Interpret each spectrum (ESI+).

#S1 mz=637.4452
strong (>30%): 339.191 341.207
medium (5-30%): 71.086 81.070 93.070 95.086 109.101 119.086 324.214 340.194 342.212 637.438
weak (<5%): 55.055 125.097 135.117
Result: Tentative composition C35H61N2O8+. This scan alone may not settle the call. (p = 0.54). Eluted at 4.6 min.
Peak formulas, by exact mass: 637.438 C35H61N2O8+ precursor | 341.207 C17H29N2O5+ | 339.191 C17H27N2O5+ | 135.117 C10H15+ | 125.097 C8H13O+ | 119.086 C9H11+ | 109.101 C8H13+ | 95.086 C7H11+ | 93.070 C7H9+ | 81.070 C6H9+ | 71.086 C5H11+ | 55.055 C4H7+

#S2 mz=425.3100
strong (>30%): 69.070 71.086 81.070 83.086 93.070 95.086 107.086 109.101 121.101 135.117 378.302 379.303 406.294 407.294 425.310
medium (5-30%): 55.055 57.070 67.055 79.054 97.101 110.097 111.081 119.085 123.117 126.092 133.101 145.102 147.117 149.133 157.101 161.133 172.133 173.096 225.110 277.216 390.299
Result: Tentative composition C21H45O8+. The call may need more than this one scan. (p = 0.52). Eluted at 4.6 min.
Peak formulas, by exact mass: 425.310 C21H45O8+ precursor | 277.216 C18H29O2+ | 173.096 C12H13O+ | 161.133 C12H17+ | 157.101 C12H13+ | 149.133 C11H17+ | 147.117 C11H15+ | 145.102 C11H13+ | 135.117 C10H15+ | 133.101 C10H13+ | 123.117 C9H15+ | 121.101 C9H13+ | 119.085 C9H11+ | 111.081 C7H11O+ | 109.101 C8H13+ | 107.086 C8H11+ | 97.101 C7H13+ | 95.086 C7H11+ | 93.070 C7H9+ | 83.086 C6H11+ | 81.070 C6H9+ | 79.054 C6H7+ | 71.086 C5H11+ | 69.070 C5H9+ | 67.055 C5H7+ | 57.070 C4H9+ | 55.055 C4H7+
Structure candidates for C21H44O8 [M+H]+, most likely first: PPG (7), CC(O)COC(C)COC(C)COC(C)COC(C)COC(C)COC(C)CO: 18% | other: 82%

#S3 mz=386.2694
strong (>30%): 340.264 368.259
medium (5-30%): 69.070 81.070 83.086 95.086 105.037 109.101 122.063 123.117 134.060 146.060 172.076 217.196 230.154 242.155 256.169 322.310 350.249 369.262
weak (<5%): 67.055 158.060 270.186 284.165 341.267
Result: Composition C24H36NO3+; not identified further. This scan alone may not settle the call. (p = 0.94). Eluted at 5.0 min.
Peak formulas, by exact mass: 368.259 C24H34NO2+ | 350.249 C24H32NO+ | 340.264 C23H34NO+ | 284.165 C18H22NO2+ | 270.186 C18H24NO+ | 256.169 C17H22NO+ | 242.155 C16H20NO+ | 230.154 C15H20NO+ | 217.196 C16H25+ | 172.076 C11H10NO+ | 158.060 C10H8NO+ | 146.060 C9H8NO+ | 134.060 C8H8NO+ | 123.117 C9H15+ | 109.101 C8H13+ | 95.086 C7H11+ | 83.086 C6H11+ | 81.070 C6H9+ | 69.070 C5H9+ | 67.055 C5H7+

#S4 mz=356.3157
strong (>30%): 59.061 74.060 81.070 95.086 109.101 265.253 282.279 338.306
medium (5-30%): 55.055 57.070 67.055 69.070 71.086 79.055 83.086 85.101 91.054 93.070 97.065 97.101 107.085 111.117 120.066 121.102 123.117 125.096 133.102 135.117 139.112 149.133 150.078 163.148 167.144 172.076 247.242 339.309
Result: C21H42NO3+; most likely C21H41NO3 as [M+H]+. No structure assigned. (p = 0.72). Eluted at 4.7 min.
Peak formulas, by exact mass: 338.306 C21H40NO2+ | 282.279 C18H36NO+ | 265.253 C18H33O+ | 247.242 C18H31+ | 167.144 C11H19O+ | 163.148 C12H19+ | 149.133 C11H17+ | 139.112 C9H15O+ | 135.117 C10H15+ | 133.102 C10H13+ | 125.096 C8H13O+ | 123.117 C9H15+ | 121.102 C9H13+ | 120.066 C4H10NO3+ | 111.117 C8H15+ | 109.101 C8H13+ | 107.085 C8H11+ | 97.101 C7H13+ | 97.065 C6H9O+ | 95.086 C7H11+ | 93.070 C7H9+ | 91.054 C7H7+ | 85.101 C6H13+ | 83.086 C6H11+ | 81.070 C6H9+ | 79.055 C6H7+ | 74.060 C3H8NO+ | 71.086 C5H11+ | 69.070 C5H9+ | 67.055 C5H7+ | 57.070 C4H9+ | 55.055 C4H7+

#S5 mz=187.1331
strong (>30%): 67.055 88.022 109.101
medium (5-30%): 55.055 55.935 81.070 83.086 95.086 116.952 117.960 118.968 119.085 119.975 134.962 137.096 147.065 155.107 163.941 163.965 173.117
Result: C10H19O3+; most likely C10H18O3 as [M+H]+. No structure assigned. (p = 0.85). Eluted at 4.6 min.
Peak formulas, by exact mass: 173.117 C9H17O3+ | 155.107 C9H15O2+ | 137.096 C9H13O+ | 119.085 C9H11+ | 109.101 C8H13+ | 95.086 C7H11+ | 83.086 C6H11+ | 81.070 C6H9+ | 67.055 C5H7+ | 55.055 C4H7+
Structure candidates for C10H18O3 [M+H]+, most likely first: Methyl 9-oxononanoate, COC(=O)CCCCCCCC=O: 6% | methyl 2-formyloctanoate, CCCCCCC(C=O)C(=O)OC: 4% | other: 90%

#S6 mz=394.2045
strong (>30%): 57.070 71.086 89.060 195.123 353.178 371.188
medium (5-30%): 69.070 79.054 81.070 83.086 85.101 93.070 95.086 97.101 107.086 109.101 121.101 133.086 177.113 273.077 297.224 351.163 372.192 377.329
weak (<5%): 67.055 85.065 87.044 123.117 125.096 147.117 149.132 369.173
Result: Composition C15H33NNaO9+; not identified further. Another ion of the same compound would help confirm this. (p = 0.91). Eluted at 4.9 min.
Peak formulas, by exact mass: 351.163 C13H28NaO9+ | 195.123 C8H19O5+ | 177.113 C8H17O4+ | 149.132 C11H17+ | 147.117 C11H15+ | 133.086 C6H13O3+ | 125.096 C8H13O+ | 123.117 C9H15+ | 121.101 C9H13+ | 109.101 C8H13+ | 107.086 C8H11+ | 97.101 C7H13+ | 95.086 C7H11+ | 93.070 C7H9+ | 89.060 C4H9O2+ | 87.044 C4H7O2+ | 85.101 C6H13+ | 85.065 C5H9O+ | 83.086 C6H11+ | 81.070 C6H9+ | 79.054 C6H7+ | 71.086 C5H11+ | 69.070 C5H9+ | 67.055 C5H7+ | 57.070 C4H9+

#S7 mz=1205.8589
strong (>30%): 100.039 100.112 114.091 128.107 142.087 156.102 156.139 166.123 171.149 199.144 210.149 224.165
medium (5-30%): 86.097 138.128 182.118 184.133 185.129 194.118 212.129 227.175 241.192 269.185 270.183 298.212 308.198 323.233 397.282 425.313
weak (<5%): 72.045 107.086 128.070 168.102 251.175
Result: C61H113N12O12+; most likely C61H109N11O12 as [M+NH4]+. No structure assigned. (p = 0.89). Eluted at 4.9 min.
Peak formulas, by exact mass: 323.233 C18H31N2O3+ | 308.198 C16H26N3O3+ | 298.212 C15H28N3O3+ | 269.185 C14H25N2O3+ | 251.175 C14H23N2O2+ | 241.192 C13H25N2O2+ | 227.175 C12H23N2O2+ | 224.165 C13H22NO2+ | 212.129 C11H18NO3+ | 210.149 C12H20NO2+ | 199.144 C10H19N2O2+ | 194.118 C11H16NO2+ | 185.129 C9H17N2O2+ | 184.133 C10H18NO2+ | 182.118 C10H16NO2+ | 171.149 C9H19N2O+ | 168.102 C9H14NO2+ | 166.123 C10H16NO+ | 156.139 C9H18NO+ | 156.102 C8H14NO2+ | 142.087 C7H12NO2+ | 138.128 C9H16N+ | 128.107 C7H14NO+ | 128.070 C6H10NO2+ | 114.091 C6H12NO+ | 107.086 C8H11+ | 100.112 C6H14N+ | 100.039 C4H6NO2+ | 86.097 C5H12N+ | 72.045 C3H6NO+
Structure candidates for C61H109N11O12 [M+NH4]+, most likely first: Cyclosporin B, CC=CCC(C)C(O)C1C(=O)NC(C)C(=O)N(C)CC(=O)N(C)C(CC(C)C)C(=O)NC(C(C)C)C(=O)N(C)C(CC(C)C)C(=O)NC(C)C(=O)NC(C)C(=O)N(C)C(CC(C)C)C(=O)N(C)C(CC(C)C)C(=O)N(C)C(C(C)C)C(=O)N1C: 10% | other: 90%

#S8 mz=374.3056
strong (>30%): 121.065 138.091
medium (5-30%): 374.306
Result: C24H40NO2+; most likely C24H39NO2 as [M+H]+. No structure assigned. (p = 0.96). Eluted at 5.1 min.
Peak formulas, by exact mass: 374.306 C24H40NO2+ precursor | 138.091 C8H12NO+ | 121.065 C8H9O+

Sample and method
Source given for the study: environmental samples
MS platform: Q Exactive
Preparation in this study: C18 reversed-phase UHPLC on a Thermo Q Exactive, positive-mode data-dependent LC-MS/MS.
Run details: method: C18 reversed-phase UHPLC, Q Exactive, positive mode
Dataset: EMP 500 Metabolomics
Repository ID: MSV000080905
